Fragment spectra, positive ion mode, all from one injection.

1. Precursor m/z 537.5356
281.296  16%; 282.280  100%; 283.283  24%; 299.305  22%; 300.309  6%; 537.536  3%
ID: Tentatively N-[2-(hexadecanoylamino)ethyl]hexadecanamide, CCCCCCCCCCCCCCCC(=O)NCCNC(=O)CCCCCCCCCCCCCCC or a related isomer (C34H68N2O2, [M+H]+). Class: Fatty Acyls. Estimated probability 0.68. Observed at 11.4 min.
Peak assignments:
  m/z 281.296 C18H37N2+
  m/z 282.280 C18H36NO+
  m/z 299.305 C18H39N2O+
  m/z 537.536 C34H69N2O2+ precursor
Candidates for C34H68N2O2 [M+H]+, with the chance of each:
  N-[2-(hexadecanoylamino)ethyl]hexadecanamide, CCCCCCCCCCCCCCCC(=O)NCCNC(=O)CCCCCCCCCCCCCCC, p=0.68
  other, p=0.32

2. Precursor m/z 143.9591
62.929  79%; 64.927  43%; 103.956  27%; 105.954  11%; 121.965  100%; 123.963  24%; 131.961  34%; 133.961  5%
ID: Likely inorganic or metal-containing ion. Estimated probability 0.80. Observed at 11.7 min.

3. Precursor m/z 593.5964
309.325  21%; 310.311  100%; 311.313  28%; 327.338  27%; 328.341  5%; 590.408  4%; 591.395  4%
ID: [M+H]+ of C38H76N2O2; probably CCCCCCCCCCCCCCCCCC(=O)NCCNC(=O)CCCCCCCCCCCCCCCCC or a near isomer. Class: Fatty Acyls. Estimated probability 0.75. Observed at 11.7 min.
Peak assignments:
  m/z 309.325 C20H41N2+
  m/z 310.311 C20H40NO+
  m/z 327.338 C20H43N2O+
Candidates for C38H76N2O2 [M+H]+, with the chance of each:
  CCCCCCCCCCCCCCCCCC(=O)NCCNC(=O)CCCCCCCCCCCCCCCCC, p=0.75
  other, p=0.25

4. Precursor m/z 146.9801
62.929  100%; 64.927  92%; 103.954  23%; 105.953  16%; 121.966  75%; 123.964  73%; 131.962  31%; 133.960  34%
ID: Likely inorganic or metal-containing ion. Estimated probability 0.80. Observed at 11.8 min.

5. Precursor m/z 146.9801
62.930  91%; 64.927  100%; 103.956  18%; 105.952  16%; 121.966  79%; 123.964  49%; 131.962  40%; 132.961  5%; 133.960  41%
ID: Likely inorganic or metal-containing ion. Estimated probability 0.80. Observed at 11.8 min.

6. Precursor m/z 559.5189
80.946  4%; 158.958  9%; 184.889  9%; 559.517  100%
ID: Likely inorganic or metal-containing ion. Estimated probability 0.80. Observed at 11.9 min.

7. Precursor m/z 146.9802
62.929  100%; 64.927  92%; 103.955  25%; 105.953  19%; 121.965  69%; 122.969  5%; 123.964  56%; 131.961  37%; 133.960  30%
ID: Likely inorganic or metal-containing ion. Estimated probability 0.80. Observed at 12.1 min.

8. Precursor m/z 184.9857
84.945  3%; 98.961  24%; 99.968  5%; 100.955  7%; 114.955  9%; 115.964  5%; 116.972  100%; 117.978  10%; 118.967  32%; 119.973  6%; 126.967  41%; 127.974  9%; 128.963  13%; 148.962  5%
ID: Likely inorganic or metal-containing ion. Estimated probability 0.80. Observed at 12.2 min.

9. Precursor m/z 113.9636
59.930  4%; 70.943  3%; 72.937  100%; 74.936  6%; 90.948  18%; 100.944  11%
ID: Likely inorganic or metal-containing ion. Estimated probability 0.80. Observed at 12.3 min.

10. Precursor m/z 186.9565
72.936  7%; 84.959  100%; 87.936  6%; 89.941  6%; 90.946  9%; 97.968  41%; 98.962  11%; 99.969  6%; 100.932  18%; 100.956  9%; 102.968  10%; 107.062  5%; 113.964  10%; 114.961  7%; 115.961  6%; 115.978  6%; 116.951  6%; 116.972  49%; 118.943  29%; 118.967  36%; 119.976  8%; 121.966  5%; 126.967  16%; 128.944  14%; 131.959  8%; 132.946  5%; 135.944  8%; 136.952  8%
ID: Likely inorganic or metal-containing ion. Estimated probability 0.80. Observed at 12.4 min.

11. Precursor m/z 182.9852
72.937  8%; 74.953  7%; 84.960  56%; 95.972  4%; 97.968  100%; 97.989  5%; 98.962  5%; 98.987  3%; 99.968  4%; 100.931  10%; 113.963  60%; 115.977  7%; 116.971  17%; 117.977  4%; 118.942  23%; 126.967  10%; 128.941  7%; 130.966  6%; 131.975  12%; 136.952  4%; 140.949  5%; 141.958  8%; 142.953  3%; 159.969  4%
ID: Likely inorganic or metal-containing ion. Estimated probability 0.80. Observed at 12.4 min.

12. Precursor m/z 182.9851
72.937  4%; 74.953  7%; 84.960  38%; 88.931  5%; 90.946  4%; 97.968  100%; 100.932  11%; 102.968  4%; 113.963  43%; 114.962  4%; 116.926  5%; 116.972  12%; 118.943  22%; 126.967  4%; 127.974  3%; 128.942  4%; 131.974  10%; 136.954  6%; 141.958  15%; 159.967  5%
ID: Likely inorganic or metal-containing ion. Estimated probability 0.80. Observed at 12.5 min.

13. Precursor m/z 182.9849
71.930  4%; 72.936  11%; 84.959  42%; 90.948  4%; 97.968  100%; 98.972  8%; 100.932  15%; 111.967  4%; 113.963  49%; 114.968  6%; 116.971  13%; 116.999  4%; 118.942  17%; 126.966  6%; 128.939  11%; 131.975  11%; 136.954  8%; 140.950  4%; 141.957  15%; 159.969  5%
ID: Likely inorganic or metal-containing ion. Estimated probability 0.80. Observed at 12.5 min.

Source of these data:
Organism: Acinonyx jubatus
Mass spectrometer: maXis
Sample metadata: time: day 22 of diet change; material: feces; health: healthy
Project: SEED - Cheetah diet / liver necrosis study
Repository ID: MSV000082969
